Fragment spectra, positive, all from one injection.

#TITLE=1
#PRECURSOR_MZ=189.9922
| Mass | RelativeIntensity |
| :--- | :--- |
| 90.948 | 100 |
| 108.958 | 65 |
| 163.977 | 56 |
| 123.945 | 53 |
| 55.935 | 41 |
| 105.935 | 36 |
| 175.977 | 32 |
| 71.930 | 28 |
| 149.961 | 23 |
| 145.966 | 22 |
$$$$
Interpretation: Likely inorganic or metal-containing ion. Estimated probability 0.80. tR 30.8 min.

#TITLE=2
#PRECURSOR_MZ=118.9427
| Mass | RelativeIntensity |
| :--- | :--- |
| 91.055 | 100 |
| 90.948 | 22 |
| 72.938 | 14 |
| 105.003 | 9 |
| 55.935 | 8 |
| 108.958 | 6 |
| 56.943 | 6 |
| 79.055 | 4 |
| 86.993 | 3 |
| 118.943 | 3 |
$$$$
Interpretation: Probably not a sample metabolite as such: iron adduct ion, FeCH3O3+. A better scan would help confirm this. Estimated probability 0.95. tR 30.9 min.

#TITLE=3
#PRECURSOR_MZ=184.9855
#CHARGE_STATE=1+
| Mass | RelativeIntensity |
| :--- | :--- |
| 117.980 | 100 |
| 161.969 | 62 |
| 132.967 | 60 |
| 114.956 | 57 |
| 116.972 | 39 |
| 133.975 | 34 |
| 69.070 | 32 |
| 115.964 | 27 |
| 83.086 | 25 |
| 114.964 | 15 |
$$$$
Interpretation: Likely inorganic or metal-containing ion. Estimated probability 0.80. tR 31.0 min.

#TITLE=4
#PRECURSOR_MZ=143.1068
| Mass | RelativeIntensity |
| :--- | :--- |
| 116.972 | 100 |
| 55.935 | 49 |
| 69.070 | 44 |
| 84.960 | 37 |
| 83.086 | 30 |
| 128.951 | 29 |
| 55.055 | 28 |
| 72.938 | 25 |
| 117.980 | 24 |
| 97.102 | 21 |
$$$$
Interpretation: Likely formula C8H14O2 ([M+H]+, ion C8H15O2+). Some main peaks are unassigned, so the spectrum may be mixed. tR 31.0 min.

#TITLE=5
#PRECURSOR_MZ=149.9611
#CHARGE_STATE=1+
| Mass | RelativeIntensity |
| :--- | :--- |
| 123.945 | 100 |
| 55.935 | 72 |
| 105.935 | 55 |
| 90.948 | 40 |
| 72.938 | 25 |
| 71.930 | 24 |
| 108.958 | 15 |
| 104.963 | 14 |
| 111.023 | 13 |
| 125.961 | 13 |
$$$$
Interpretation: Likely inorganic or metal-containing ion. Estimated probability 0.80. tR 31.0 min.

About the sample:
Sample origin: Pavona decussata
MS platform: ThermoTM Q-ExactiveTM mass spectrometer
Preparation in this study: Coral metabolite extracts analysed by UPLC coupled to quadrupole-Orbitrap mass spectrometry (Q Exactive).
Material: coral
Project: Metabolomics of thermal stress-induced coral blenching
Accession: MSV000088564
